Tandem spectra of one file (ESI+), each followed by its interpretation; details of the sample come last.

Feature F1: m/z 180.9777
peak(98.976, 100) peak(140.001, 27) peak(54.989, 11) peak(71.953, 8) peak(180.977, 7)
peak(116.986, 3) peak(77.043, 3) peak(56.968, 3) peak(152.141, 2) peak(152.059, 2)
Reads as inorganic or metal-containing ion. (p = 0.80). RT = 0.1 min

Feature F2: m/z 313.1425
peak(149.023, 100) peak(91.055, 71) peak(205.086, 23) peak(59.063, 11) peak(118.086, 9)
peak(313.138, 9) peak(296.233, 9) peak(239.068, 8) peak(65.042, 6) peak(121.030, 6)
[M+H]+ of C19H20O4; a weak lead is Benzyl butyl phthalate, CCCCOC(=O)c1ccccc1C(=O)OCc1ccccc1 or something close to it. This spectrum alone may not be enough to confirm it. (p = 0.52). RT = 0.1 min.
Structure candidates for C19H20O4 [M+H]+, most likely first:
  Benzyl butyl phthalate, CCCCOC(=O)c1ccccc1C(=O)OCc1ccccc1: 0.52
  none of these: 0.48
Annotated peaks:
  91.055 = C7H7+
  149.023 = C8H5O3+
  205.086 = C12H13O3+

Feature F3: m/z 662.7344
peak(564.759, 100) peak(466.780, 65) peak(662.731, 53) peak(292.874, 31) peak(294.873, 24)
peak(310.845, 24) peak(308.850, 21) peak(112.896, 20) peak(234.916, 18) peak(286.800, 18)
Reads as inorganic or metal-containing ion. (p = 0.80). RT = 0.4 min

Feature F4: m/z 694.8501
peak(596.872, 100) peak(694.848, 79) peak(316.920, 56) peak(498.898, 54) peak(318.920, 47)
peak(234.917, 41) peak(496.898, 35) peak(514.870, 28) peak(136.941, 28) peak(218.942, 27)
Reads as inorganic or metal-containing ion. (p = 0.80). RT = 0.4 min

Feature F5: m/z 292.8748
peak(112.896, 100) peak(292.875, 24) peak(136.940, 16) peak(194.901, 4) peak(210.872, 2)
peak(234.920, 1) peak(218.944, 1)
Likely salt cluster ion: C2H6O6ClPNaK2+. (p = 0.97). RT = 0.5 min

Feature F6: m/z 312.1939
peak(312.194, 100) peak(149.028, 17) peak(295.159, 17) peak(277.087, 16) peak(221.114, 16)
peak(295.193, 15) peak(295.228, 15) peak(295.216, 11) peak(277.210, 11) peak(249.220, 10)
Ion formula probably C20H26NO2+. RT = 0.5 min

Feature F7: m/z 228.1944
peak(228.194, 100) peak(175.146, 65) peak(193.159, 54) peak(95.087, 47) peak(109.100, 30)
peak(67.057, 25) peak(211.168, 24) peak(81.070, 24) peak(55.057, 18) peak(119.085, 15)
The ion is C13H26NO2+. (p = 1.00). RT = 0.6 min.
Annotated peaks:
  81.070 = C6H9+
  109.100 = C8H13+
  119.085 = C9H11+
  193.159 = C13H21O+
  211.168 = C13H23O2+
  228.194 = C13H26NO2+ (precursor)

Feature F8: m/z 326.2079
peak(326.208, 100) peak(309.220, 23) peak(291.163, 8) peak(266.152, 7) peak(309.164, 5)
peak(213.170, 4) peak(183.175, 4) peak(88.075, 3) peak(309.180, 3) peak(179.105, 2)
Small ions: 88.075 C4H10NO+. Formula: undetermined. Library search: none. RT = 0.6 min

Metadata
Source: Mus musculus
Time: 36 weeks of age
Strain: BL6 (C57BL/6J)
Method: QTOF positive mode
Genotype: db/+ heterozygote
Treatment: control diet
Material: sciatic nerve
Project: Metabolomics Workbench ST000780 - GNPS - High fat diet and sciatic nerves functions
